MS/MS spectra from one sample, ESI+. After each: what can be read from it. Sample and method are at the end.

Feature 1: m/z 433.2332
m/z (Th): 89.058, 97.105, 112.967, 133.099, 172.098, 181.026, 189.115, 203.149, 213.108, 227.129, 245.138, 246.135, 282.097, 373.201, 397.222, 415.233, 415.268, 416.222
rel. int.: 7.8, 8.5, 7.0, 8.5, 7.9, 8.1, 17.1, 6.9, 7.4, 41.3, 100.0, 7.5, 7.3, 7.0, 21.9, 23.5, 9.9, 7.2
Small ions: 89.058 C4H9O2+. Formula: undetermined. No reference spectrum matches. RT 4.3 min.

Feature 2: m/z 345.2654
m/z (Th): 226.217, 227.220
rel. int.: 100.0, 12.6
Tentative formulas, best first: C20H33N4O+ (score 0.34, explains 72%). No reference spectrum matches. RT 4.5 min.

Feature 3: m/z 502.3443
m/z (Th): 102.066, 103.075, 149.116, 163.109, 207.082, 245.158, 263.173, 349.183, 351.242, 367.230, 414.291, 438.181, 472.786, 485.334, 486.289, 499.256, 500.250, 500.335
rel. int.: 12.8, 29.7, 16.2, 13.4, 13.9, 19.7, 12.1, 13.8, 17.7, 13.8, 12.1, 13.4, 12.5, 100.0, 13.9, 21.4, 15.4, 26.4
Small ions: 149.116 C7H17O3+. Formula: undetermined. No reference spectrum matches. RT 3.6 min.

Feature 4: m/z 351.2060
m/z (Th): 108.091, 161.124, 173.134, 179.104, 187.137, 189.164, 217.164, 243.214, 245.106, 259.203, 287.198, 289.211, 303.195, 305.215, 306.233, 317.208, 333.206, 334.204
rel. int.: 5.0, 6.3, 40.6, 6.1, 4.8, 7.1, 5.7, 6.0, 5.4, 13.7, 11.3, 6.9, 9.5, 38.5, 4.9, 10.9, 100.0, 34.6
Tentative composition C20H29O5+. What was isolated is the M+2 isotope of that ion. RT 4.6 min.

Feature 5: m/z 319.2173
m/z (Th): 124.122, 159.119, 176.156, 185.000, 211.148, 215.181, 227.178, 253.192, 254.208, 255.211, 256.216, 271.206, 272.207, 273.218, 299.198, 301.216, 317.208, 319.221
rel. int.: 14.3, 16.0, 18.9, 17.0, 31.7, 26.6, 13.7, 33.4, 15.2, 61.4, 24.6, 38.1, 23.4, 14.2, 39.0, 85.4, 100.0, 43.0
Tentative composition C20H29O3+. What was isolated is the M+2 isotope of that ion. RT 4.5 min.

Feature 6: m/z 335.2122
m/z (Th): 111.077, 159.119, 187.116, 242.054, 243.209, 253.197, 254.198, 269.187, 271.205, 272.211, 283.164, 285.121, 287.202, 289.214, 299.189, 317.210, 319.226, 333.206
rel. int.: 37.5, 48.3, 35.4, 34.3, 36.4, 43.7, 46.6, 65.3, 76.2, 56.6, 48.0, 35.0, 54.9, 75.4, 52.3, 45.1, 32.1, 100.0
Losses from the precursor: 2 H2O to 299.189. Formula: undetermined. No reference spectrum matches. RT 4.6 min.

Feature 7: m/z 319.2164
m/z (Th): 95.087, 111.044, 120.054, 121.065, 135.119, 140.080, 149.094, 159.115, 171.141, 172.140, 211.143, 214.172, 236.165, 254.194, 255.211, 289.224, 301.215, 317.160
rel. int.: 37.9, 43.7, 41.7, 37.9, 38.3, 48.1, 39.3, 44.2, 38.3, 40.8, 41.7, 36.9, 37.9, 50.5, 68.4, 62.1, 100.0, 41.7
Small ions: 135.119 C10H15+, 95.087 C7H11+. Formula: undetermined. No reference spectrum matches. RT 4.6 min.

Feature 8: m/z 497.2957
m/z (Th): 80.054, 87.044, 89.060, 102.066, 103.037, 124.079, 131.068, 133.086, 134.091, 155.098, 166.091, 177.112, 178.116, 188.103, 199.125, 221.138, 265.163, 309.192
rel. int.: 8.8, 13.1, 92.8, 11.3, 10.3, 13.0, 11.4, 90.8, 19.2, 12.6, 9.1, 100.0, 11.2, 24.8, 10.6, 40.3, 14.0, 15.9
annotation: -, C4H7O2+, C4H9O2+, -, C4H7O3+, -, C6H11O3+, C6H13O3+, -, -, -, C8H17O4+, -, -, -, C10H21O5+, C12H25O6+, C14H29O7+
Tentative composition C23H45O11+. This ion alone may not settle the call. RT 3.8 min.

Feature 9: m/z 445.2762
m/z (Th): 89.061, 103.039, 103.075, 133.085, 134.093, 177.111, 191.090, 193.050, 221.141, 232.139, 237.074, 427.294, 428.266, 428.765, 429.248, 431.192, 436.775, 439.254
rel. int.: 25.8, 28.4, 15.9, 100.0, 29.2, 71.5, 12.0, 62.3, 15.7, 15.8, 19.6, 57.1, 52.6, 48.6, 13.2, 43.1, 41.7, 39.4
Small ions: 103.039 C4H7O3+, 89.061 C4H9O2+. Commonly read as 89.061 (polyethylene glycol unit), though other structures fit. Formula: undetermined. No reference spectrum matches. RT 3.3 min.

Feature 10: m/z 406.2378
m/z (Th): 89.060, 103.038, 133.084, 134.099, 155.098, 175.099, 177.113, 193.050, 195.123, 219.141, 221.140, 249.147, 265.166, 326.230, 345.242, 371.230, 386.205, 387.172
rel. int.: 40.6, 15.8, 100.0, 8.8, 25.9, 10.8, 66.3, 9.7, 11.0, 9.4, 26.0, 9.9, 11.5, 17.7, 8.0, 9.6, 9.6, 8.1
Small ions: 103.038 C4H7O3+, 89.060 C4H9O2+. Commonly read as 89.060 (polyethylene glycol unit), though other structures fit. Formula: undetermined. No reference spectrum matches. RT 3.3 min.

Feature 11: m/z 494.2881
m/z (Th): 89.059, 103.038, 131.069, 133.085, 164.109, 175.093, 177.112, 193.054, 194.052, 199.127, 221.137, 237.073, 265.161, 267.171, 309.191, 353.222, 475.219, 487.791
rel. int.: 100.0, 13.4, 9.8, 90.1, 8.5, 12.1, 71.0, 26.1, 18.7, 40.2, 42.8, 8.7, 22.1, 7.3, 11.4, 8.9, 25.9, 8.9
Small ions: 103.038 C4H7O3+, 89.059 C4H9O2+. Commonly read as 89.059 (polyethylene glycol unit), though other structures fit. Formula: undetermined. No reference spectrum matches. RT 3.4 min.

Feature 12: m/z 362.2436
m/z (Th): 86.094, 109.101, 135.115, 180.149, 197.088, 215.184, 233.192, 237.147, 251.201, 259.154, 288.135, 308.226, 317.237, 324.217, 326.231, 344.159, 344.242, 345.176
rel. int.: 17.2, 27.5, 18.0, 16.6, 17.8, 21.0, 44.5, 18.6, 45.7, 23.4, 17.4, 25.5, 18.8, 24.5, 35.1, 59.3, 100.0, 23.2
Formula: undetermined. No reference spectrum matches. RT 3.2 min.

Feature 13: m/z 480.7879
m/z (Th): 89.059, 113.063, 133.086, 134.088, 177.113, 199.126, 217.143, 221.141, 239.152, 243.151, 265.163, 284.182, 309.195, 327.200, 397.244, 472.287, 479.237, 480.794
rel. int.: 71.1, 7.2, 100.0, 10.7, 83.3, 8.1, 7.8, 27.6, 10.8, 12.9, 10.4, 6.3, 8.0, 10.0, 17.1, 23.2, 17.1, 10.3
Small ions: 89.059 C4H9O2+. Commonly read as 89.059 (polyethylene glycol unit), though other structures fit. Formula: undetermined. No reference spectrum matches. RT 3.4 min.

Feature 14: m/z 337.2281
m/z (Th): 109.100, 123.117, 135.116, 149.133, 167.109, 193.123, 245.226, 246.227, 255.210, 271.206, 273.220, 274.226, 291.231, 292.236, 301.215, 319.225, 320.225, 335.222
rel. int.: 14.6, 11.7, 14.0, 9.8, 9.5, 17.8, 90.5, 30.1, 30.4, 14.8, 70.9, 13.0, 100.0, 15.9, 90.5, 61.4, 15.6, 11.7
Small ions: 149.133 C11H17+, 123.117 C9H15+. Formula: undetermined. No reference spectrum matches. RT 4.8 min.

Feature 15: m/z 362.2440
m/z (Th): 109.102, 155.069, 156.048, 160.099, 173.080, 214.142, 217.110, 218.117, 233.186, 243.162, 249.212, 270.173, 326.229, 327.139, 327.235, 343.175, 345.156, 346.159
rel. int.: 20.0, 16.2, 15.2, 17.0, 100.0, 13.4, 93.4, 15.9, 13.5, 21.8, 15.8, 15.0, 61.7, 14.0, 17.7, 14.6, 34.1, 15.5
Small ions: 109.102 C8H13+. Formula: undetermined. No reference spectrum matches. RT 3.3 min.

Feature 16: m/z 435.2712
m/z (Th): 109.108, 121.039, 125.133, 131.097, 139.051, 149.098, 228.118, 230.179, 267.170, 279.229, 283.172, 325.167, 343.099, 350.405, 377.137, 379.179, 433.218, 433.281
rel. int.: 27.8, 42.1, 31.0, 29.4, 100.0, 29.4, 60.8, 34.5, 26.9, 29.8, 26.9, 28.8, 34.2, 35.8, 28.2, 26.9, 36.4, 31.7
Small ions: 125.133 C9H17+. Formula: undetermined. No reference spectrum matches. RT 4.8 min.

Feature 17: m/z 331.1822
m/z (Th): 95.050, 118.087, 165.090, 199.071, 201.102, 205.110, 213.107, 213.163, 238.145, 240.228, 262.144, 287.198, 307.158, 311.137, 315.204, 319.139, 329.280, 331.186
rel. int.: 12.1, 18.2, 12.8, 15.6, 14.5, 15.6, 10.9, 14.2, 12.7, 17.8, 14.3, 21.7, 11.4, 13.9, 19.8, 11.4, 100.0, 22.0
Small ions: 118.087 C5H12NO2+. Formula: undetermined. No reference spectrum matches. RT 4.6 min.

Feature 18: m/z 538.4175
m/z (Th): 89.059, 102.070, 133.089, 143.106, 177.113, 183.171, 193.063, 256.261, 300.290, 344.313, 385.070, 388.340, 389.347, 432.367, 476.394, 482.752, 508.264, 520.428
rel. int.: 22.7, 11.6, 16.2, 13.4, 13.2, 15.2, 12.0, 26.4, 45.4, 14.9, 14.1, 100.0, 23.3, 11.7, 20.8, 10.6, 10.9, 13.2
Small ions: 89.059 C4H9O2+. Commonly read as 89.059 (polyethylene glycol unit), though other structures fit. Formula: undetermined. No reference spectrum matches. RT 4.9 min.

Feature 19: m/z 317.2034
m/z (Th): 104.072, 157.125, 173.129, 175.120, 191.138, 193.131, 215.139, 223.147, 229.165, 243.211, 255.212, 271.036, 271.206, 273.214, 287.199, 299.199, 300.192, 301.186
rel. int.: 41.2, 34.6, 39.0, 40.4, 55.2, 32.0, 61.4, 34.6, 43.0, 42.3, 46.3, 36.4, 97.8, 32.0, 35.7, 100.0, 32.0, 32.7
Losses from the precursor: CO2 to 273.214. Small ions: 104.072 C4H10NO2+. Formula: undetermined. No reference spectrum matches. RT 4.7 min.

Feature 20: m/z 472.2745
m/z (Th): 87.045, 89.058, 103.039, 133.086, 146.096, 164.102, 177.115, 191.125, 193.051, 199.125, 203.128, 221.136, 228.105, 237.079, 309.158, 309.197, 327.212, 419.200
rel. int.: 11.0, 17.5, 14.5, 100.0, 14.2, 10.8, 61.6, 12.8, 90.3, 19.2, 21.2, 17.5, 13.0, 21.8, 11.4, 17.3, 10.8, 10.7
annotation: C4H7O2+, -, C4H7O3+, C6H13O3+, C10H12N+, -, -, C9H19O4+, -, -, C10H19O4+, C10H21O5+, -, -, -, -, C18H31O5+, -
Tentative composition C20H42NO11+. RT 3.4 min.

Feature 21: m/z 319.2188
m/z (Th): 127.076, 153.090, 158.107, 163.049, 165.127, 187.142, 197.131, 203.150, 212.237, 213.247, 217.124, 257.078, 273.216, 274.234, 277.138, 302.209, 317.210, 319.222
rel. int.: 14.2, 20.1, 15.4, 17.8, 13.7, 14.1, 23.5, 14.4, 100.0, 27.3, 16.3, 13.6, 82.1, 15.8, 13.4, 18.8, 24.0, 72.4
Tentative composition C20H29O3+. What was isolated is the M+2 isotope of that ion. RT 4.8 min.

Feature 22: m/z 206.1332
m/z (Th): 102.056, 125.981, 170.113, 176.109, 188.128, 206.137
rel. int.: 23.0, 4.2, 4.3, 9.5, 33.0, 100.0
Losses from the precursor: 2 H2O to 170.113. Formula: undetermined. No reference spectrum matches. RT 3.6 min.

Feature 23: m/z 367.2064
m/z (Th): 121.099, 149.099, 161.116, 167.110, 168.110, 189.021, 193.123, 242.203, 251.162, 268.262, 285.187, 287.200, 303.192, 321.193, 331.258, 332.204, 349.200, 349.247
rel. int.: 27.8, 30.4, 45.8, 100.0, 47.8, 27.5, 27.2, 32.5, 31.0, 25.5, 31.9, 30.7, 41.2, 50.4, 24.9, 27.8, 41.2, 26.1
Losses from the precursor: CH2O2 + H2O to 303.192. Formula: undetermined. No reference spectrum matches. RT 4.7 min.

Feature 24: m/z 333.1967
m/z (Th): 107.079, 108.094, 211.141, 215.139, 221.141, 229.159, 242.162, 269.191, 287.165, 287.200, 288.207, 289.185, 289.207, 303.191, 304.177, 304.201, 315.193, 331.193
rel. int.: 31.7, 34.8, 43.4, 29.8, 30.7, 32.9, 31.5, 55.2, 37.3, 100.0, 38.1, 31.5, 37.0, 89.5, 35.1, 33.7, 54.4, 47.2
Losses from the precursor: CO2 to 289.207. Formula: undetermined. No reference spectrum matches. RT 4.4 min.

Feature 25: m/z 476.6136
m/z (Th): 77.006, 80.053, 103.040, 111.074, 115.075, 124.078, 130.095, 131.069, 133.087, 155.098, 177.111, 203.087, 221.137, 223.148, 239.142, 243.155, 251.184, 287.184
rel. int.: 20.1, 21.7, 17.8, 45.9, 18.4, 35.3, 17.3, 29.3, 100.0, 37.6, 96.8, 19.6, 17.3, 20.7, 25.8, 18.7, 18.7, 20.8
Small ions: 130.095 C5H12N3O+. Formula: undetermined. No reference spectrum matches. RT 3.8 min.

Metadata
Species: Homo sapiens
Instrument: maXis
Preparation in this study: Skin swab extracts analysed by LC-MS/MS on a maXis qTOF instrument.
Material: skin swab extract
Project: skin swabs
Tags: skin swabs, lesions
MassIVE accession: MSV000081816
